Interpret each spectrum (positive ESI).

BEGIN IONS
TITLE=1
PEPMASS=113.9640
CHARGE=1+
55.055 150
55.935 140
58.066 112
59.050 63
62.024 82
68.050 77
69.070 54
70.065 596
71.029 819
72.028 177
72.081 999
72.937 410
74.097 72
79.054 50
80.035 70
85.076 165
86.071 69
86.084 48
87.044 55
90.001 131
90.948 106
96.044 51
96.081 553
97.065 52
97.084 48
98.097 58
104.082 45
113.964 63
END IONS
Likely iron adduct ion: FeC2H4NO+. This scan alone may not settle the call. RT = 3.3 min

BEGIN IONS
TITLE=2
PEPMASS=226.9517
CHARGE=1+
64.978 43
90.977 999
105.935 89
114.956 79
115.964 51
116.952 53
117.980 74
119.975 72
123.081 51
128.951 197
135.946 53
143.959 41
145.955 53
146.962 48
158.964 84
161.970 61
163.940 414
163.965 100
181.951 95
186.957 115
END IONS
Likely inorganic or metal-containing ion. RT = 3.3 min

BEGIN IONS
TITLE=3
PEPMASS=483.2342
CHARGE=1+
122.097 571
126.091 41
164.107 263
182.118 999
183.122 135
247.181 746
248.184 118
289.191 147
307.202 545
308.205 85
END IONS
Neutral losses: C6H8O6 to 307.202. By mass alone: 164.107 C10H14NO+, 122.097 C8H12N+. No formula scored well. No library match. RT = 3.3 min

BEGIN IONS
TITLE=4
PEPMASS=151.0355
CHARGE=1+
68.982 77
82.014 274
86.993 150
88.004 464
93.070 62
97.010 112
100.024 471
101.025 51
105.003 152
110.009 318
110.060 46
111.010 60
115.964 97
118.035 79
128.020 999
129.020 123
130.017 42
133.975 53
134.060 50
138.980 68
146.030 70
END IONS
Likely magnesium adduct ion: MgC5H7N2O2+. This scan alone may not settle the call. RT = 3.3 min

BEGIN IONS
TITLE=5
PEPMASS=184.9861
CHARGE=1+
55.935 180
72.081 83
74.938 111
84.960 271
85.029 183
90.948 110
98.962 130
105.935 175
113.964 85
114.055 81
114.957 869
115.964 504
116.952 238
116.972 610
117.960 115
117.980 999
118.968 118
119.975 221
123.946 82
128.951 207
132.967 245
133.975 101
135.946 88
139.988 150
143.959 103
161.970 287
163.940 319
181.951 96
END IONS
Likely inorganic or metal-containing ion. RT = 3.3 min

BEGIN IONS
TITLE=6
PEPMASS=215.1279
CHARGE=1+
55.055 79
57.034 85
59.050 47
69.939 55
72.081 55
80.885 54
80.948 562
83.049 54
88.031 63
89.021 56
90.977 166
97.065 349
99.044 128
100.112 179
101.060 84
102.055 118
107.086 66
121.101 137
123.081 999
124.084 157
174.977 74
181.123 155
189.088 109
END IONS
C11H19O4+; most likely C11H18O4 as [M+H]+. No structure assigned. RT = 3.3 min.
Chance of each structure for C11H18O4 [M+H]+: COC1OC2(C)CC3CCCCC31OO2, p=0.13; none of these, p=0.87
Peaks: 55.055 = C4H7+; 57.034 = C3H5O+; 59.050 = C3H7O+; 83.049 = C5H7O+; 97.065 = C6H9O+; 99.044 = C5H7O2+; 101.060 = C5H9O2+; 107.086 = C8H11+; 121.101 = C9H13+; 123.081 = C8H11O+

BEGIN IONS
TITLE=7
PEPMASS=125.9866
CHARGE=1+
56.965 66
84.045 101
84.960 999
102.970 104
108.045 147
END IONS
Likely calcium adduct ion: CaC3H4NO2+. RT = 3.4 min

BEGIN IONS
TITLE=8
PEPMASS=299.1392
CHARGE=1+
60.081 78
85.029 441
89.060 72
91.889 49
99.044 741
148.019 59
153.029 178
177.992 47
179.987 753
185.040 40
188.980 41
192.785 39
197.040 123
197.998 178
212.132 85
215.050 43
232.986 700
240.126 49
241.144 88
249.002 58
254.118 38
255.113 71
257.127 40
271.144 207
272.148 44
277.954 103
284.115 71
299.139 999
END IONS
Best ion formula, uncertain: C17H19N2O3+. This scan alone may not settle the call. RT = 3.4 min

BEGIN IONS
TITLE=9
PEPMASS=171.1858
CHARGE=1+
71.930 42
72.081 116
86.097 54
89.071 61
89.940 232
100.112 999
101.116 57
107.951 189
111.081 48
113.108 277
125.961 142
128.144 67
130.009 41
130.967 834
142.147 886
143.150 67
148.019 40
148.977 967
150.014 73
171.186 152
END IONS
Ion formula C10H23N2+; adduct and structure open. This scan alone may not settle the call. RT = 3.5 min

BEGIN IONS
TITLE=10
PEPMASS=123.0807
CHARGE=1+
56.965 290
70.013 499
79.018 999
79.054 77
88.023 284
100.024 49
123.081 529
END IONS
C8H11O+; most likely C8H10O as [M+H]+. No structure assigned. RT = 3.5 min

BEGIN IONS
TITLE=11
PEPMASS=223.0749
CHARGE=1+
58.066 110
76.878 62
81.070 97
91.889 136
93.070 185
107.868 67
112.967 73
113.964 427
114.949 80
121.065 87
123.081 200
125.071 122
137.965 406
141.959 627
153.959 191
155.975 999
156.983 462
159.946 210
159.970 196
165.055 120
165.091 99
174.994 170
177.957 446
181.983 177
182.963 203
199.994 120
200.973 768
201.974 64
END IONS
By mass alone: 121.065 C8H9O+, 93.070 C7H9+, 81.070 C6H9+, 58.066 C3H8N+. No formula scored well. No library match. RT = 3.5 min

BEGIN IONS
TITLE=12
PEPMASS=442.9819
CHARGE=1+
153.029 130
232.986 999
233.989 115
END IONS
Likely inorganic or metal-containing ion. RT = 3.5 min

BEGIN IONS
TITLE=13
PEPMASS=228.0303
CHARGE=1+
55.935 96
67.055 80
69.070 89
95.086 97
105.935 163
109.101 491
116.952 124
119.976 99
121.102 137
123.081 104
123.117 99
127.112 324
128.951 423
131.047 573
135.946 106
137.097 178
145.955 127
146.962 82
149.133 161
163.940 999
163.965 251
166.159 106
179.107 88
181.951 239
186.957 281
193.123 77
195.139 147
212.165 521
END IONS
No formula scored well. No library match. RT = 3.5 min

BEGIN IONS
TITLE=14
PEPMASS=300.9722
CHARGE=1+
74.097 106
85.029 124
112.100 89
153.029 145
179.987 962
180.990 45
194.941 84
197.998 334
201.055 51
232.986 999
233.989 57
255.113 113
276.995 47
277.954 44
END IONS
Likely inorganic or metal-containing ion. This scan alone may not settle the call. RT = 3.5 min

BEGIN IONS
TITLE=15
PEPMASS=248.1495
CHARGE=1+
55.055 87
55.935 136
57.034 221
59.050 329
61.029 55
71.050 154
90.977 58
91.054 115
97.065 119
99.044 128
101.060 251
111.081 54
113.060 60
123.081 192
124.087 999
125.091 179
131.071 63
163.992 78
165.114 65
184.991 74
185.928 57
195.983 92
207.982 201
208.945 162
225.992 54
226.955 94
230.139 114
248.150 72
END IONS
Best ion formula, uncertain: C11H22NO5+. This scan alone may not settle the call. RT = 3.6 min

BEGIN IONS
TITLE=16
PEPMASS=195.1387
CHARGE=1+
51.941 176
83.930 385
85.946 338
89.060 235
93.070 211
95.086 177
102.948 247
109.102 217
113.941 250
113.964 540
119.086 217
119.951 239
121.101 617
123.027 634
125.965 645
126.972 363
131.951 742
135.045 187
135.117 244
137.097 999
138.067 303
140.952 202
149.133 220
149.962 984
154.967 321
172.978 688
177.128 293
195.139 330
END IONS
C12H19O2+; most likely C12H18O2 as [M+H]+. No structure assigned. Some main peaks are unassigned, so the spectrum may be mixed. RT = 3.6 min

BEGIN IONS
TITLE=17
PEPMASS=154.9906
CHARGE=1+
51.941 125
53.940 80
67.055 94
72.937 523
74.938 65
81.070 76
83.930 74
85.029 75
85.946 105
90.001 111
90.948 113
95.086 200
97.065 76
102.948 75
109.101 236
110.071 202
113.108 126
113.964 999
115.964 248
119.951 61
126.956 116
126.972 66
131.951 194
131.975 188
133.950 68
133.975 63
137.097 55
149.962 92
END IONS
Likely inorganic or metal-containing ion. RT = 3.6 min

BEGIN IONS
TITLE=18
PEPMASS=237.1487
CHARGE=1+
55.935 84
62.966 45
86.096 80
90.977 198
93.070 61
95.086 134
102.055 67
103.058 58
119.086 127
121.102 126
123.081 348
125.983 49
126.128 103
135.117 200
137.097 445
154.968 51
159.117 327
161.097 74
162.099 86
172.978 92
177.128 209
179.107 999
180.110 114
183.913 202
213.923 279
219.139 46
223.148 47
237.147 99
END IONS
C14H21O3+; most likely C14H20O3 as [M+H]+. No structure assigned. RT = 3.6 min.
Chance of each structure for C14H20O3 [M+H]+: CC(=O)C=C(C)C12OOC(C=C1C)CC2(C)C, p=0.47; CC(=O)C=C(C)C12OC1(C)C1OC1CC2(C)C, p=0.12; 4-[5-(4-oxopentan-2-yl)furan-2-yl]pentan-2-one, CC(=O)CC(C)c1ccc(C(C)CC(C)=O)o1, p=0.10; none of these, p=0.31
Peaks: 93.070 = C7H9+; 95.086 = C7H11+; 119.086 = C9H11+; 121.102 = C9H13+; 123.081 = C8H11O+; 135.117 = C10H15+; 137.097 = C9H13O+; 159.117 = C12H15+; 161.097 = C11H13O+; 177.128 = C12H17O+; 179.107 = C11H15O2+; 219.139 = C14H19O2+; 237.147 = C14H21O3+ precursor

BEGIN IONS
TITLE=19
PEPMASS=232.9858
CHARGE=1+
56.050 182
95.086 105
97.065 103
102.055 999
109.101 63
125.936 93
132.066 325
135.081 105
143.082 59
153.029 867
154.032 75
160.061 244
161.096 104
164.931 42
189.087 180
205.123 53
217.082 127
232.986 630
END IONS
Neutral losses: SO3 to 153.029. No formula scored well. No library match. RT = 3.6 min

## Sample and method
Organism or sample type: Homo sapiens
Instrument: Q Exactive
Study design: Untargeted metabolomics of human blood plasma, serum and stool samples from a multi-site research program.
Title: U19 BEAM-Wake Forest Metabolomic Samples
